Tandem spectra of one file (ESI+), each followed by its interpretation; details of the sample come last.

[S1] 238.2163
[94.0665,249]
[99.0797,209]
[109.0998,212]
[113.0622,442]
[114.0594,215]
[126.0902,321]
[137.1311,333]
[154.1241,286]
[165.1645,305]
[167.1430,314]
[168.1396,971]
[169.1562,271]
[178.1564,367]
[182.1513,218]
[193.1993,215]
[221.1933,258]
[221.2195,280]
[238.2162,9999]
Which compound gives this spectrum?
Tentative composition C15H28NO+. It comes off at 2.9 min.

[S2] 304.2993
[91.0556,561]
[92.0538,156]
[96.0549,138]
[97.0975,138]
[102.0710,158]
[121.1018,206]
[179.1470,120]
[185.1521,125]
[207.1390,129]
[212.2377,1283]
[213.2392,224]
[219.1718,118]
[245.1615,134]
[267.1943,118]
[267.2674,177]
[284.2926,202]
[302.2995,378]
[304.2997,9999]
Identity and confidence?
Composition C21H38N+; not identified further. It comes off at 2.6 min.

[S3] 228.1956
[95.0862,2666] <C7H11+ (C6H15NO2 lost)>
[97.0982,460]
[99.0792,294] <C6H11O+ (C7H15NO lost)>
[109.1017,649] <C8H13+ (C5H13NO2 lost)>
[113.0943,251]
[115.0752,287] <C6H11O2+ (C7H15N lost)>
[133.1007,330] <C10H13+ (C3H13NO2 lost)>
[137.0946,394]
[141.0880,253]
[151.1436,377]
[165.1604,279]
[175.1463,2773]
[176.1508,686]
[193.1574,3908] <C13H21O+ (H2O + NH3 lost)>
[194.1613,394]
[195.1385,441]
[211.1684,2309] <C13H23O2+ (NH3 lost)>
[228.1949,9999] <precursor>
Best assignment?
Tentative composition C13H26NO2+. This scan alone may not settle the call. Confidence 0.82. It comes off at 2.4 min.

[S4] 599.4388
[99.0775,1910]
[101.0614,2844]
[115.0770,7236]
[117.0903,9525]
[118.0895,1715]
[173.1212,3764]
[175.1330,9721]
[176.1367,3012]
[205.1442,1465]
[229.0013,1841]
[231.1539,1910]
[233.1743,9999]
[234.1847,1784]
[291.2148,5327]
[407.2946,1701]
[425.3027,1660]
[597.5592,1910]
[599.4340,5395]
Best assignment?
Tentatively PPG (10), CC(O)COC(C)COC(C)COC(C)COC(C)COC(C)COC(C)COC(C)COC(C)COC(C)CO (C30H62O11, [M+H]+). It comes off at 2.6 min.

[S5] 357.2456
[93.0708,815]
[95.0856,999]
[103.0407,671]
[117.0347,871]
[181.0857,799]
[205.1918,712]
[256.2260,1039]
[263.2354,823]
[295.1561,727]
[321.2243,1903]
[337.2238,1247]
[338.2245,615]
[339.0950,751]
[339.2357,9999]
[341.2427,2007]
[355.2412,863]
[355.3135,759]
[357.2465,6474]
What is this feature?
Mass differences fit H2O to 339.2357, 2 H2O to 321.2243. By mass alone: 95.0856 C7H11+, 93.0708 C7H9+. Tentative formulas, best first: C20H37O3S+, score 0.44. It comes off at 2.4 min.

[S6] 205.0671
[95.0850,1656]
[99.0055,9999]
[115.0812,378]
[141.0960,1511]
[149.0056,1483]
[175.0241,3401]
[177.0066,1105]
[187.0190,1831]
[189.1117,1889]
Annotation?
Mass differences fit C4H8 to 149.0056. It comes off at 1.6 min.

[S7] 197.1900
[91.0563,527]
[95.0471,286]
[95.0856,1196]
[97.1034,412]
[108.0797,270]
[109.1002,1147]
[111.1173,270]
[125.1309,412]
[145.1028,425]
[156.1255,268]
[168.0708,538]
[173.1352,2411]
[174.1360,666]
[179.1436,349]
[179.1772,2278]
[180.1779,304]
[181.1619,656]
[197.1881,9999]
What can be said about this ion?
Composition C13H25O+; not identified further. It comes off at 2.7 min.

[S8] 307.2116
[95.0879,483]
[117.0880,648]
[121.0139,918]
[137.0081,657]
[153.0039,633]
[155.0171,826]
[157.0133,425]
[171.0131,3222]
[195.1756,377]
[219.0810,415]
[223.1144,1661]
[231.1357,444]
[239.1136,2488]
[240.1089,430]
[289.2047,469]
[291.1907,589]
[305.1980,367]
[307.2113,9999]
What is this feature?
Unassigned. It comes off at 2.4 min.

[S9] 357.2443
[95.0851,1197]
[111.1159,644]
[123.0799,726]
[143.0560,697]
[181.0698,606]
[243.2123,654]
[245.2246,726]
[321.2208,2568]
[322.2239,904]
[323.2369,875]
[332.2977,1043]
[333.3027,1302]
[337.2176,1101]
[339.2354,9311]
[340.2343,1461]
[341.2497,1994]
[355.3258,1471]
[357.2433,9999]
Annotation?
Tentative composition C23H33O3+. This scan alone may not settle the call. It comes off at 2.4 min.

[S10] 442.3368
[99.0822,144]
[115.0742,411] <C6H11O2+>
[117.0906,3044] <C6H13O2+>
[175.1325,2646] <C9H19O3+>
[176.1391,366]
[233.1743,1548] <C12H25O4+>
[234.1738,223]
[251.1864,411] <C12H27O5+ (C9H21NO3 lost)>
[252.1875,132]
[291.2187,313]
[309.2260,399]
[367.2663,201]
[368.2669,114]
[425.3118,9999] <C21H45O8+ (NH3 lost)>
[426.3163,2118]
[427.3194,322]
[440.3233,178]
[442.3398,2610] <precursor>
Best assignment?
[M+NH4]+ of C21H44O8; a weak lead is PPG (7), CC(O)COC(C)COC(C)COC(C)COC(C)COC(C)COC(C)CO or something close to it. Likely class: Organooxygen compounds. Confidence 0.58. It comes off at 2.3 min.
Structure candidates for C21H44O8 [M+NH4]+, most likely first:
  PPG (7), CC(O)COC(C)COC(C)COC(C)COC(C)COC(C)COC(C)CO, p=12%
  OCCCOCCCOCCCOCCCOCCCOCCCOCCCO, p=10%
  CC(O)COCC(C)OCC(C)OCC(C)OCC(C)OCC(C)OCC(C)O, p=5%
  none of these, p=73%

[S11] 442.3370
[115.0740,977]
[117.0918,3110] <C6H13O2+>
[153.0873,649]
[175.1340,2043] <C9H19O3+>
[197.0833,567]
[213.0378,567]
[233.1747,1357] <C12H25O4+>
[251.1888,992]
[297.2812,597]
[309.2272,806] <C15H33O6+ (C6H15NO2 lost)>
[320.0390,552]
[385.1898,589]
[405.2766,574]
[423.1600,559]
[425.3091,9999] <C21H45O8+ (NH3 lost)>
[426.3106,3205]
[427.3035,768]
[442.3410,3615] <precursor>
Identity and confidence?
[M+NH4]+ of C21H44O8; a weak lead is PPG (7), CC(O)COC(C)COC(C)COC(C)COC(C)COC(C)COC(C)CO or something close to it. Likely class: Organooxygen compounds. This scan alone may not settle the call. Confidence 0.54. It comes off at 2.3 min.
Structure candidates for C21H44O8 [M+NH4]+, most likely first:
  PPG (7), CC(O)COC(C)COC(C)COC(C)COC(C)COC(C)COC(C)CO, p=21%
  OCCCOCCCOCCCOCCCOCCCOCCCOCCCO, p=9%
  CC(O)COCC(C)OCC(C)OCC(C)OCC(C)OCC(C)OCC(C)O, p=4%
  none of these, p=66%

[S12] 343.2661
[95.0856,1161] <C7H11+>
[97.0987,514]
[123.0790,338]
[123.1155,355]
[174.9895,559]
[177.0975,494]
[219.1392,371]
[247.2367,335]
[273.1910,361]
[285.0826,319]
[285.1893,449] <C16H29O2S+ (C4H10 lost)>
[307.2446,641] <C20H35S+ (2 H2O lost)>
[325.2546,9999] <C20H37OS+ (H2O lost)>
[326.2570,2617]
[327.2675,881]
[341.2511,1340]
[341.3234,364]
[343.2651,7529] <precursor>
What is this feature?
Tentative composition C20H39O2S+. Confidence 0.53. It comes off at 2.6 min.

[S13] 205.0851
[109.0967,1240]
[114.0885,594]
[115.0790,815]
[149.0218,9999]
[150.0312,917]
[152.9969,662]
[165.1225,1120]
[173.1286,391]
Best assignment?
Composition C12H13O3+; not identified further. This scan alone may not settle the call. Much of the strong signal is not assigned to this ion. It comes off at 2.8 min.

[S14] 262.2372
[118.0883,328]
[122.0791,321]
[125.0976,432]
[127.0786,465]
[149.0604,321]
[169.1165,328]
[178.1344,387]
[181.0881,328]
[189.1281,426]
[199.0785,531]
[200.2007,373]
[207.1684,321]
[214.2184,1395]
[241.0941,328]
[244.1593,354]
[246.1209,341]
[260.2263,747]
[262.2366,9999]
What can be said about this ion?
Tentative composition C14H32NO3+. It comes off at 2.3 min.

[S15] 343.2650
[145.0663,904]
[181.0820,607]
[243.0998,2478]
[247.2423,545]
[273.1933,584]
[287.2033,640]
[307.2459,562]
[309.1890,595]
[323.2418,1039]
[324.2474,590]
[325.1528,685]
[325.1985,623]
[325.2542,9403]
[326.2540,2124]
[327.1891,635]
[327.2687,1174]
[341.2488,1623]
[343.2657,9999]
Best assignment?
Mass differences fit H2O to 325.2542. Tentative formulas, best first: C23H35O2+, score 0.62. If C23H35O2+: fragment formulas: 325.2542 C23H33O+, 247.2423 C18H31+. It comes off at 2.5 min.

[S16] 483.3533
[99.0784,513]
[113.0585,590] <C6H9O2+>
[115.0761,3108] <C6H11O2+>
[117.0906,9999] <C6H13O2+>
[118.0925,1379]
[173.1179,853] <C9H17O3+>
[175.1329,9911] <C9H19O3+>
[176.1363,1416]
[230.2451,921]
[231.1571,1297] <C12H23O4+>
[233.1746,5561] <C12H25O4+>
[234.1777,830]
[272.2575,558]
[291.2162,1950] <C15H31O5+ (C9H20O4 lost)>
[293.0835,526]
[309.2300,1338]
[349.2539,490]
[483.3542,5175] <precursor>
Identity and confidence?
Likely PPG (8), CC(O)COC(C)COC(C)COC(C)COC(C)COC(C)COC(C)COC(C)CO or a close isomer (C24H50O9, [M+H]+). Confidence 0.87. It comes off at 2.5 min.
Structure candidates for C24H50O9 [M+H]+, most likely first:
  PPG (8), CC(O)COC(C)COC(C)COC(C)COC(C)COC(C)COC(C)COC(C)CO, p=29%
  CC(O)COC(C)COC(C)COC(C)COCC(C)OCC(C)OCC(C)OCC(C)O, p=6%
  OCCCOCCCOCCCOCCCOCCCOCCCOCCCOCCCO, p=6%
  none of these, p=59%

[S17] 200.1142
[75.0686,1142]
[90.9760,1516]
[91.0387,9999] <C3H7O3+ (C3H11NO3 lost)>
[97.0982,1340]
[98.9736,1274]
[99.0443,1538] <C5H7O2+ (CH11NO4 lost)>
[159.0403,1494]
[167.1054,989]
[200.1171,967]
Which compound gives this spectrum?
Tentative composition C6H18NO6+. This scan alone may not settle the call. Confidence 0.65. It comes off at 1.1 min.

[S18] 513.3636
[101.0582,3320]
[103.0760,9999] <C5H11O2+>
[115.0789,2207]
[117.0914,7416] <C6H13O2+>
[147.1010,6860] <C7H15O3+>
[161.1154,3613]
[175.1312,3481]
[205.1442,4838] <C10H21O4+>
[219.1569,5224]
[231.1603,1407] <C12H23O4+>
[263.1875,2479]
[277.2001,2328] <C14H29O5+>
[295.2113,2287] <C14H31O6+>
[321.2208,2035]
[339.2361,2146] <C16H35O7+ (C9H18O3 lost)>
[347.2416,1467]
[455.3186,1417] <C22H47O9+ (C3H6O lost)>
[513.3663,9667] <precursor>
Annotation?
Tentative composition C25H53O10+. Confidence 0.61. It comes off at 2.4 min.
Structure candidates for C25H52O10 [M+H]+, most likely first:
  CCOCCOCC(O)COC(C)COC(C)COC(C)COC(C)COC(C)COC(C)CO, p=19%
  COCC(O)COC(C)COC(C)COC(C)COC(C)COC(C)COC(C)COC(C)CO, p=10%
  COCCOCCOCCOCCOCCOCCOCCOCCOCCOCCC(C)(C)C, p=4%
  none of these, p=67%

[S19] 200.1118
[91.0389,9999] <C3H7O3+ (C3H11NO3 lost)>
[92.0433,636]
[100.0716,1288]
[113.0781,302]
[119.0748,684]
[166.1083,1081]
[174.0356,429]
[181.1195,1065]
[181.1587,826]
[182.0081,1193]
[195.0310,509]
What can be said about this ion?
Tentative composition C6H18NO6+. Confidence 0.57. It comes off at 1.2 min.

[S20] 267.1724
[95.0854,361]
[98.9842,9999] <H4O4P+ (C12H24 lost)>
[116.9931,548]
[137.0964,170]
[149.0963,201]
[151.1138,227]
[155.0468,3300] <C4H12O4P+ (C8H16 lost)>
[155.0744,153]
[156.0661,143]
[165.1244,225]
[167.1449,127]
[173.0535,134]
[211.1090,3589] <C8H20O4P+ (*OP(=O)(OCCCC)OCCCC)>
[231.2125,179]
[249.2215,175]
[250.2239,150]
[251.2006,522]
[267.1750,1808]
Identity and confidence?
[M+H]+ of C12H27O4P, probably Tributyl phosphate, CCCCOP(=O)(OCCCC)OCCCC. Confidence 0.89. It comes off at 2.7 min.
Structure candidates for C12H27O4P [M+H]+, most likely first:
  Tributyl phosphate, CCCCOP(=O)(OCCCC)OCCCC, p=89%
  none of these, p=11%

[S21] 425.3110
[99.0411,619]
[101.0598,663] <C5H9O2+>
[101.0931,545]
[115.0765,972] <C6H11O2+>
[117.0904,9999] <C6H13O2+>
[118.0929,677]
[173.1119,523]
[175.1324,9042] <C9H19O3+>
[177.1081,582]
[193.1464,795]
[233.1750,3298] <C12H25O4+ (C9H20O4 lost)>
[234.1788,655]
[235.1856,596]
[291.2201,1127]
[367.2598,736]
[423.1947,707]
[423.2428,714]
[425.3084,7289] <precursor>
Which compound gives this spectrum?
[M+H]+ of C21H44O8, probably PPG (7), CC(O)COC(C)COC(C)COC(C)COC(C)COC(C)COC(C)CO. Confidence 0.82. It comes off at 2.3 min.
Structure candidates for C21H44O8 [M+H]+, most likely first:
  PPG (7), CC(O)COC(C)COC(C)COC(C)COC(C)COC(C)COC(C)CO, p=82%
  CC(O)COCC(C)OCC(C)OCC(C)OCC(C)OCC(C)OCC(C)O, p=8%
  none of these, p=10%

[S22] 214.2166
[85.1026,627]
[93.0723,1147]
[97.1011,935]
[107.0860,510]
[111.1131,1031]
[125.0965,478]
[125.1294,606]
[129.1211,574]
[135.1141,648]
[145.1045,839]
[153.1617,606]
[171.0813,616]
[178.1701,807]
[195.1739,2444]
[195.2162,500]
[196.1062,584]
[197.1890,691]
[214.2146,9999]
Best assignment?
Tentative composition C13H28NO+. This ion alone may not settle the call. It comes off at 2.7 min.

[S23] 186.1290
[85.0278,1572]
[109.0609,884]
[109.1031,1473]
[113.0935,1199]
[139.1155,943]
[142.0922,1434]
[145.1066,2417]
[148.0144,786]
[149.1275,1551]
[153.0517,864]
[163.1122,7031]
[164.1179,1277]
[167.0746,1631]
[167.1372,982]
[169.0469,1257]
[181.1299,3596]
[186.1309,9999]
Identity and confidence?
No confident match or formula. It comes off at 2.2 min.

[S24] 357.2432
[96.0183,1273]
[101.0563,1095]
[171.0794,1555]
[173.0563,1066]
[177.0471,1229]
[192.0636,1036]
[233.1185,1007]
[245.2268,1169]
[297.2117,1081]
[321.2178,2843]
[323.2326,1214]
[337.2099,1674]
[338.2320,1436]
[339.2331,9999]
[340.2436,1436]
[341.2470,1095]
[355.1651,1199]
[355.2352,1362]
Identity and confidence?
Tentative composition C23H33O3+. It comes off at 2.3 min.

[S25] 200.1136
[75.0407,773]
[91.0383,9999] <C3H7O3+ (C3H11NO3 lost)>
[92.0455,892]
[115.0725,803]
[137.0959,876]
[142.9987,1456]
[163.0263,357]
[166.1080,1442]
[183.0969,1025]
[195.0327,698]
[195.9651,223]
Annotation?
Tentative composition C6H18NO6+. This scan alone may not settle the call. Confidence 0.70. It comes off at 0.8 min.

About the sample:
Acquired on: maXis
Study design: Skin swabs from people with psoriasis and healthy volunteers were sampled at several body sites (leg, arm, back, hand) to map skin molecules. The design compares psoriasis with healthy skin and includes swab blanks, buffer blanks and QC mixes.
Sample metadata: run type: blank
Dataset: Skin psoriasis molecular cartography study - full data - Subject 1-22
Keywords: Skin, Psoriasis
Repository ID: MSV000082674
